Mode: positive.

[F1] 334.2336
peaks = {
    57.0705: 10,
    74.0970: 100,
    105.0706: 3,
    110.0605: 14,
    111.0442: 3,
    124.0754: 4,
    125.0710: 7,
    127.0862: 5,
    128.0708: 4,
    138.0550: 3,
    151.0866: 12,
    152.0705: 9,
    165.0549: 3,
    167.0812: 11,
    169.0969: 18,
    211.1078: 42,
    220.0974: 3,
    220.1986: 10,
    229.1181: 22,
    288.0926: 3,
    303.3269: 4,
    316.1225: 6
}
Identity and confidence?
Fragments with one fitting formula: 125.0710 C6H9N2O+, 110.0605 C6H8NO+, 74.0970 C4H12N+, 57.0705 C4H9+. Candidate ion formulas, none certain: C15H32N3O5+ (51% of fragment height). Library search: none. Retention time: 1.5 min.

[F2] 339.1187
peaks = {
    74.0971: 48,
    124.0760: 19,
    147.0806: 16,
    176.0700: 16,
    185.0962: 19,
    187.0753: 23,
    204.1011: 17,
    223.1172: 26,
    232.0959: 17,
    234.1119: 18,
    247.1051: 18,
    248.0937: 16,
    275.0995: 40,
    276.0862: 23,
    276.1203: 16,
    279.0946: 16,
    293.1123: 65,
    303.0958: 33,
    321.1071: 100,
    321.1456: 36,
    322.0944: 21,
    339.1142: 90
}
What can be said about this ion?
Ion formula probably C15H19N2O7+. Retention time: 1.6 min.

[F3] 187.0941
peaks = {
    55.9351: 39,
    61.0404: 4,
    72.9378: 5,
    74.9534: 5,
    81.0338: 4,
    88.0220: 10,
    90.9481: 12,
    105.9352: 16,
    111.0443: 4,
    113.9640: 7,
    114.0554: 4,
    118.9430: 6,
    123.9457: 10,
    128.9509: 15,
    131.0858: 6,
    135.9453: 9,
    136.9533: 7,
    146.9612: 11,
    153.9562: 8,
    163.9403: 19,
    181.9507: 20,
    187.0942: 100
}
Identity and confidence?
Composition C7H16NaO4+; not identified further. Another ion of the same compound would help confirm this. Some main peaks are unassigned, so the spectrum may be mixed. Retention time: 1.6 min.

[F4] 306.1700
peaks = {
    74.0971: (6, "C4H12N+"),
    81.0340: (2, "C5H5O+"),
    82.0659: (2, "C5H8N+"),
    108.0447: (2, "C6H6NO+"),
    109.0294: (2, "C6H5O2+"),
    110.0604: (2, "C6H8NO+"),
    150.0547: (3, "C8H8NO2+"),
    151.0954: 2,
    160.1139: 2,
    162.1283: (2, "C11H16N+"),
    168.0655: (2, "C8H10NO3+"),
    176.1061: 2,
    207.1258: (3, "C12H17NO2+•"),
    220.8743: 3,
    220.8990: 3,
    246.1119: 2,
    246.1491: (2, "C15H20NO2+"),
    288.0918: 2,
    288.1282: 4,
    288.1624: 2,
    289.1195: 2,
    306.1700: (100, "precursor")
}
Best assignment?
Ion formula probably C17H24NO4+. Retention time: 1.6 min.

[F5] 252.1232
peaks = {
    70.0656: 4,
    74.0968: (10, "C4H12N+"),
    104.1076: 3,
    152.0701: (6, "C8H10NO2+"),
    160.0758: 3,
    162.0914: (7, "C10H12NO+"),
    174.0915: (5, "C11H12NO+"),
    188.0706: 3,
    190.0857: 3,
    192.1004: 4,
    206.0804: 11,
    206.1169: 6,
    210.0754: 4,
    216.1021: 3,
    220.0967: (15, "C12H14NO3+"),
    225.2322: 4,
    234.0758: 7,
    234.1124: (100, "C13H16NO3+"),
    234.1519: 3,
    234.1849: 4,
    235.1064: 4,
    252.1234: (58, "precursor")
}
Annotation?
Likely formula C13H17NO4 ([M+H]+, ion C13H18NO4+). Retention time: 1.6 min.

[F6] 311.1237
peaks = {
    74.0971: (29, "C4H12N+"),
    149.0592: (13, "C9H9O2+"),
    159.0806: (16, "C11H11O+"),
    163.0755: (13, "C10H11O2+"),
    175.0755: (12, "C11H11O2+"),
    176.0707: (16, "C10H10NO2+"),
    204.1034: (20, "C12H14NO2+"),
    206.0802: 14,
    219.0641: 13,
    247.1043: 20,
    248.0921: (19, "C13H14NO4+"),
    249.1228: 14,
    251.1024: (22, "C12H15N2O4+"),
    265.1181: (32, "C13H17N2O4+"),
    266.1016: 14,
    275.1015: 18,
    275.1360: 14,
    276.0867: (16, "C14H14NO5+"),
    293.1129: 75,
    293.1499: 35,
    294.0963: 15,
    311.1233: (100, "precursor")
}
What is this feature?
Ion formula probably C14H19N2O6+. Retention time: 1.6 min.

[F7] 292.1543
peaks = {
    73.0458: 2,
    74.0970: (6, "C4H12N+"),
    96.0445: (2, "C5H6NO+"),
    126.0553: (2, "C6H8NO2+"),
    138.0556: (2, "C7H8NO2+"),
    174.0919: (3, "C11H12NO+"),
    206.0812: (8, "C11H12NO3+"),
    214.0862: (3, "C13H12NO2+"),
    218.1180: (3, "C13H16NO2+"),
    230.1171: 2,
    232.0961: 3,
    232.1344: (2, "C14H18NO2+"),
    246.0822: 3,
    246.1135: (8, "C14H16NO3+"),
    247.1069: 2,
    248.1270: 2,
    264.1228: (8, "C14H18NO4+"),
    274.0767: 2,
    274.1086: 11,
    274.1456: 4,
    274.1792: 3,
    292.1545: (100, "precursor")
}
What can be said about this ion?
Likely formula C16H21NO4 ([M+H]+, ion C16H22NO4+). Retention time: 1.6 min.

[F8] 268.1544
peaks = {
    74.0968: (8, "C4H12N+"),
    84.0449: (3, "C4H6NO+"),
    128.0710: (3, "C6H10NO2+"),
    166.0854: 3,
    176.0711: 3,
    178.0855: 3,
    180.1014: (5, "C10H14NO2+"),
    190.0861: (6, "C11H12NO2+"),
    190.1220: 3,
    190.1592: (4, "C13H20N+"),
    194.0814: (5, "C10H12NO3+"),
    194.1182: (3, "C11H16NO2+"),
    204.1021: (4, "C12H14NO2+"),
    208.1322: 3,
    222.0757: 4,
    222.1115: 3,
    236.0920: 3,
    250.0728: 3,
    250.1077: 11,
    250.1468: 4,
    250.1791: 6,
    268.1539: (100, "precursor")
}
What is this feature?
Likely formula C14H21NO4 ([M+H]+, ion C14H22NO4+). This scan alone may not settle the call. Retention time: 1.6 min.
Structure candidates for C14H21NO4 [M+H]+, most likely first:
0.20 3,5-diethoxycarbonyl-1,4-dihydrocollidine, CCOC(=O)C1=C(C)NC(C)=C(C(=O)OCC)C1C
0.17 Aspersitin, CCC(C)C(=O)C1=C(N)C(C)(O)C(=O)C(C)=C1OC
0.04 CCCC(=O)C1=C(O)C(C(=O)OC)C(C)(C)CC1=N
0.59 not listed

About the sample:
Source given for the study: environmental samples
Instrument: Q Exactive
Setting: CTD cast seawater
Material: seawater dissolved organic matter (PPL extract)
Method: LC-MS/MS positive mode, Q Exactive
Project: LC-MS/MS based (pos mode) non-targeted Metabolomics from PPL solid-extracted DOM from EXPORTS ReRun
Keywords: dom, EXPORTS, Marine Metabolomics
